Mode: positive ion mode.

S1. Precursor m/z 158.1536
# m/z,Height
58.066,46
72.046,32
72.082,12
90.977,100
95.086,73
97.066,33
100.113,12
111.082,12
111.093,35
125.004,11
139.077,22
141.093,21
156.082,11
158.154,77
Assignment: Likely formula C9H19NO ([M+H]+, ion C9H20NO+). Retention time: 3.4 min.

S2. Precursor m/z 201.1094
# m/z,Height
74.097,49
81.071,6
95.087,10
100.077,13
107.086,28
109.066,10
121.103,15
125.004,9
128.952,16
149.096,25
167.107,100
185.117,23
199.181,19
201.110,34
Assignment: Best ion formula, uncertain: C8H18NaO4+. This ion alone may not settle the call. Some main peaks are unassigned, so the spectrum may be mixed. Retention time: 3.5 min.

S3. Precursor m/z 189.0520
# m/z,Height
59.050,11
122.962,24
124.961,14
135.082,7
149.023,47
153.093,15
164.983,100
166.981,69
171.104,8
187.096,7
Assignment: Fragments with one fitting formula: 59.050 C3H7O+. Retention time: 3.5 min.

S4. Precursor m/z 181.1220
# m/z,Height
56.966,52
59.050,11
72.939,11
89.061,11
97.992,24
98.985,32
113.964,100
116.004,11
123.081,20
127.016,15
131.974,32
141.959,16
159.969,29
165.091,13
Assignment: Likely formula C11H16O2 ([M+H]+, ion C11H17O2+). Some main peaks are unassigned, so the spectrum may be mixed. Retention time: 3.2 min.

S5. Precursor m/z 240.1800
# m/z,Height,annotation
59.050,86,C3H7O+
81.071,4,C6H9+
81.096,4,
89.061,7,C4H9O2+ (piece *COCCOC)
95.087,7,C7H11+
103.076,100,C5H11O2+ (piece *CCOCCOC)
109.103,5,C8H13+
121.103,5,
123.082,4,C8H11O+
147.104,19,C7H15O3+ (piece *CCOCCOCCOC)
163.077,5,
209.924,4,
223.138,6,
223.157,18,
Assignment: Tetraglyme, COCCOCCOCCOCCOC; C10H22O5, [M+NH4]+. No standard was run. Class: Organooxygen compounds. This scan alone may not settle the call. Retention time: 3.4 min.
Possible structures for C10H22O5 [M+NH4]+ (probability): Tetraglyme, COCCOCCOCCOCCOC: 0.92 | something else: 0.08

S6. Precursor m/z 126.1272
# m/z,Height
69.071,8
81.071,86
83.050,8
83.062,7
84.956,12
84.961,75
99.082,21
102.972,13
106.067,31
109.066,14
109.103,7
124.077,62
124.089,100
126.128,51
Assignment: Best ion formula, uncertain: C8H16N+. The call may need more than this one scan. Some main peaks are unassigned, so the spectrum may be mixed. Retention time: 3.0 min.

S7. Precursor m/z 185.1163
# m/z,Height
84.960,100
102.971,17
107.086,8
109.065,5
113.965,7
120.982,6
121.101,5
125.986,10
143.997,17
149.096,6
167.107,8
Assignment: Best ion formula, uncertain: C10H17O3+. This ion alone may not settle the call. Some main peaks are unassigned, so the spectrum may be mixed. Retention time: 3.5 min.

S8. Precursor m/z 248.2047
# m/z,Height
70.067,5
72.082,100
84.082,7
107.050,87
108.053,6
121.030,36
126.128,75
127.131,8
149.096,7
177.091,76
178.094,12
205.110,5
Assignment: Fragments with one fitting formula: 84.082 C5H10N+, 72.082 C4H10N+. Retention time: 3.0 min.

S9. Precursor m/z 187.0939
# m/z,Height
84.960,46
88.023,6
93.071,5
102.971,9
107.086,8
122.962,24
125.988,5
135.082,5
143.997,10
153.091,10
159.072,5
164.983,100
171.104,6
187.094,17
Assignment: No annotation. Retention time: 3.2 min.

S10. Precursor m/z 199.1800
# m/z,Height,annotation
72.046,10,C3H6NO+
74.097,100,C4H12N+
81.071,9,C6H9+
83.087,11,C6H11+
95.087,8,C7H11+
100.076,35,C5H10NO+ loss of C6H13N
106.993,12,
121.103,9,C9H13+ loss of C2H10N2O
125.003,24,
128.951,17,
146.963,9,
158.004,5,
158.156,14,C9H20NO+ loss of C2H3N
199.181,41,precursor
Assignment: Likely formula C11H22N2O ([M+H]+, ion C11H23N2O+). Class: Organic carbonic acids and derivatives. Retention time: 3.2 min.
Possible structures for C11H22N2O [M+H]+ (probability): 3-cyclohexyl-1,1-diethylurea, CCN(CC)C(=O)NC1CCCCC1: 0.36 | something else: 0.64

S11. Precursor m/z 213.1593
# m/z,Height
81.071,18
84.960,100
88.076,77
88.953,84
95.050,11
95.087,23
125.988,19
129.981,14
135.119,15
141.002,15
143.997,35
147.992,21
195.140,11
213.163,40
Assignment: Best ion formula, uncertain: C11H21N2O2+. The call may need more than this one scan. Some main peaks are unassigned, so the spectrum may be mixed. Retention time: 3.1 min.

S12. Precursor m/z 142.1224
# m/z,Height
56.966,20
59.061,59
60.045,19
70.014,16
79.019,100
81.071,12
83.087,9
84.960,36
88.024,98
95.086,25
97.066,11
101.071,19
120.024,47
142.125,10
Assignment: Likely formula C8H15NO ([M+H]+, ion C8H16NO+). Some main peaks are unassigned, so the spectrum may be mixed. Retention time: 3.2 min.

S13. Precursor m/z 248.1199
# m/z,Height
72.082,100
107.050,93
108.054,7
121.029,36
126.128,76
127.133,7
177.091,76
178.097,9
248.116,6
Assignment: No annotation. Retention time: 3.0 min.

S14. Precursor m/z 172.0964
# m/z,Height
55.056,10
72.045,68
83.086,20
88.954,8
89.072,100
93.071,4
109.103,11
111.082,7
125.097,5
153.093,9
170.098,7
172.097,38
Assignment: Best ion formula, uncertain: C8H14NO3+. Retention time: 3.3 min.

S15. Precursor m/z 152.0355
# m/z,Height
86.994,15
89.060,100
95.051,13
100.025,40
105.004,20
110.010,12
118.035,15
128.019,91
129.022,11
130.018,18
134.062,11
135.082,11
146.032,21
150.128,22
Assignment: Fragments with one fitting formula: 89.060 C4H9O2+. Commonly read as 89.060 (polyethylene glycol unit), though other structures fit. Retention time: 3.0 min.

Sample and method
Species named by the depositors: Law enforcement seizures, Powder
Extract: methanol
Material: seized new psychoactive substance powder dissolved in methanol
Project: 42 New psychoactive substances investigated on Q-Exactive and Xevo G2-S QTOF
